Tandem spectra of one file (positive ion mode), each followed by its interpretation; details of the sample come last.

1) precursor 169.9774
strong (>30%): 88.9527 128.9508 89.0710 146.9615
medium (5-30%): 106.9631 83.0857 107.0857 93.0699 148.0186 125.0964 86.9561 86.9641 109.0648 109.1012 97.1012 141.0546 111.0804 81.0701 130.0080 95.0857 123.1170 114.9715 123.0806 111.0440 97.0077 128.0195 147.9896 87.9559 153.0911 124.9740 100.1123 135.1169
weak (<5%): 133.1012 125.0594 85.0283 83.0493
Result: Reads as inorganic or metal-containing ion. This scan alone may not settle the call. (p = 0.78). Retention 1.3 min.

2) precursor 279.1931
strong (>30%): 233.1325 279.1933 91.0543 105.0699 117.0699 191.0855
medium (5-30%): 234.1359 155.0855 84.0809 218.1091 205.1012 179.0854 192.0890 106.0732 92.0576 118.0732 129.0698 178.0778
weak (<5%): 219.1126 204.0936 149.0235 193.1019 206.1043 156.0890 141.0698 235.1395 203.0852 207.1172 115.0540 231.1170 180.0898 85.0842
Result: Unknown. Retention 1.6 min.

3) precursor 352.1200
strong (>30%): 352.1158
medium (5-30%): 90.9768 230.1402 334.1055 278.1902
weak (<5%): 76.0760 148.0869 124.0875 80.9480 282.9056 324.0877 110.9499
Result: Losses from the precursor: C2H4 to 324.0877. Retention 1.6 min.

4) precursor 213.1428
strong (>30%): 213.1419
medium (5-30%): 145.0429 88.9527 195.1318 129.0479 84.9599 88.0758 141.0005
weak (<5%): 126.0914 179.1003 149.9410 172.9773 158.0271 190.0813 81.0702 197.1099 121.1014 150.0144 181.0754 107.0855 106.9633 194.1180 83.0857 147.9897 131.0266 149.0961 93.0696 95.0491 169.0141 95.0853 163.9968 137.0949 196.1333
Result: Losses from the precursor: H2O to 195.1318. Retention 1.4 min.

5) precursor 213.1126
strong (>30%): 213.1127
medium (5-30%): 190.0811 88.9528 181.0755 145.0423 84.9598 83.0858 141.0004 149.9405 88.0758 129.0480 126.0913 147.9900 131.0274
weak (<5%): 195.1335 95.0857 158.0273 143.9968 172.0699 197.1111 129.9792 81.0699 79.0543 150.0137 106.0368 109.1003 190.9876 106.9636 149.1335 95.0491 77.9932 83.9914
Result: Losses from the precursor: C5H8O4 to 81.0699. Retention 1.4 min.

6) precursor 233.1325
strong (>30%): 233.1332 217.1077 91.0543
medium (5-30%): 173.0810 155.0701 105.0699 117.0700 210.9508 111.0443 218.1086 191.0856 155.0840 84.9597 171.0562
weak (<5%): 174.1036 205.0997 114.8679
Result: Best ion formula, uncertain: C18H17+. Retention 1.6 min.

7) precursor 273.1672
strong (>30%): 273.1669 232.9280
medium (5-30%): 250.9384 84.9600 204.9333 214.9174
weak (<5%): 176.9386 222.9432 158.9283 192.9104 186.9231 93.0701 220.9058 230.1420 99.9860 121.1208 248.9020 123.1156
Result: Reads as inorganic or metal-containing ion. (p = 0.80). Retention 1.2 min.

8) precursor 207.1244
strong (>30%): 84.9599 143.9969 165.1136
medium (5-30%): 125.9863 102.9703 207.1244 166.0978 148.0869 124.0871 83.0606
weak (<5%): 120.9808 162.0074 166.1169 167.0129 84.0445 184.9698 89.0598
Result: Best ion formula, uncertain: C10H15N4O+. This spectrum alone may not be enough to confirm it. Some main peaks are unassigned, so the spectrum may be mixed. Retention 1.4 min.

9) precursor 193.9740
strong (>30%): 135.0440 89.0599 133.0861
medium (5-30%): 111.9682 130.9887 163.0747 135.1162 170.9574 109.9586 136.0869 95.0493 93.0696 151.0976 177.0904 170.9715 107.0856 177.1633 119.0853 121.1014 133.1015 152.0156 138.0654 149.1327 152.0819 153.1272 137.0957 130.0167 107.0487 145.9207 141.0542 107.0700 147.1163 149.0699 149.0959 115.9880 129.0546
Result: Unknown. Retention 1.5 min.

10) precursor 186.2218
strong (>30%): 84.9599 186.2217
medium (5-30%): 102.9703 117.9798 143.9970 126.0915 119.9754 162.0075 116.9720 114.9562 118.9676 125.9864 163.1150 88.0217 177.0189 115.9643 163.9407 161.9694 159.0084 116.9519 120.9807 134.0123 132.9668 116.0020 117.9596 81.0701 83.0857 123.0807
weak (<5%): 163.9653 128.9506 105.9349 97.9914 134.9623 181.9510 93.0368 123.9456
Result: Best ion formula, uncertain: C12H28N+. This spectrum alone may not be enough to confirm it. Some main peaks are unassigned, so the spectrum may be mixed. Retention 1.5 min.

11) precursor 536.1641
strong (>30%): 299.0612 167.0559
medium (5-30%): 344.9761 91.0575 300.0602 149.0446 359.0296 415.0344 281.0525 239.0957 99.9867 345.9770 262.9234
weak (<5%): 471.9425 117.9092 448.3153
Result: Reads as siloxane background ion. (p = 0.95). Retention 1.6 min.

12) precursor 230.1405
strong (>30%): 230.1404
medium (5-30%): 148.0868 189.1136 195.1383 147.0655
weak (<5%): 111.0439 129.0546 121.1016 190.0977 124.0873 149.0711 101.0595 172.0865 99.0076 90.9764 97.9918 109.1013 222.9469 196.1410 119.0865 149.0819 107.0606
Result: Best ion formula, uncertain: C12H16N5+. (p = 0.61). Retention 1.6 min.
Annotated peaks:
- m/z 107.0606 C6H7N2+ (loss of C6H9N3)
- m/z 109.1013 C8H13+ (loss of C4H3N5)
- m/z 119.0865 C9H11+ (loss of C3H5N5)
- m/z 121.1016 C9H13+ (loss of C3H3N5)
- m/z 124.0873 C6H10N3+ (loss of C6H6N2)
- m/z 148.0868 C8H10N3+ (loss of C4H6N2)
- m/z 149.0819 C7H9N4+ (loss of C5H7N)
- m/z 172.0865 C10H10N3+ (loss of C2H6N2)
- m/z 189.1136 C10H13N4+ (loss of C2H3N)
- m/z 230.1404 C12H16N5+ precursor

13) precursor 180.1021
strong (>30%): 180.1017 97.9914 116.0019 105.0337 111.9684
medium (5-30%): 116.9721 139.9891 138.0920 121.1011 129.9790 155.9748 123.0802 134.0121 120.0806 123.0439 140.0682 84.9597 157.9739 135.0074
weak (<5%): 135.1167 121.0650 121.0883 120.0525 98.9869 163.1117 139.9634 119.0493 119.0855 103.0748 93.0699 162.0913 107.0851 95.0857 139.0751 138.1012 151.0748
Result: Likely formula C10H13NO2 ([M+H]+, ion C10H14NO2+). Some main peaks are unassigned, so the spectrum may be mixed. Retention 1.4 min.

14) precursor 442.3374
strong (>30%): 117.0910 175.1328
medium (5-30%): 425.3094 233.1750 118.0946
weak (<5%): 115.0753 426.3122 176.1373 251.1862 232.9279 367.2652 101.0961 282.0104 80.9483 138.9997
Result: Likely PPG (7), CC(O)COC(C)COC(C)COC(C)COC(C)COC(C)COC(C)CO (C21H44O8, [M+NH4]+). Class: Organooxygen compounds. (p = 0.75). Retention 1.6 min.
Structure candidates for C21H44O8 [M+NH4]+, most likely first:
- PPG (7), CC(O)COC(C)COC(C)COC(C)COC(C)COC(C)COC(C)CO, p=75%
- CC(O)COCC(C)OCC(C)OCC(C)OCC(C)OCC(C)OCC(C)O, p=4%
- none of these, p=21%
Annotated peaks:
- m/z 115.0753 C6H11O2+
- m/z 117.0910 C6H13O2+
- m/z 175.1328 C9H19O3+
- m/z 233.1750 C12H25O4+
- m/z 425.3094 C21H45O8+ (loss of NH3)

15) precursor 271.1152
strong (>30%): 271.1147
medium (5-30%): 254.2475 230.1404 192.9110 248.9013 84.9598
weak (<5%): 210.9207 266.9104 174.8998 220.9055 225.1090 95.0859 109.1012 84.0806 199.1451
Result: Reads as inorganic or metal-containing ion. This scan alone may not settle the call. (p = 0.78). Retention 1.5 min.

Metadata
MS platform: Q Exactive
Run type: blank
Data set: ONR RatStudy
Repository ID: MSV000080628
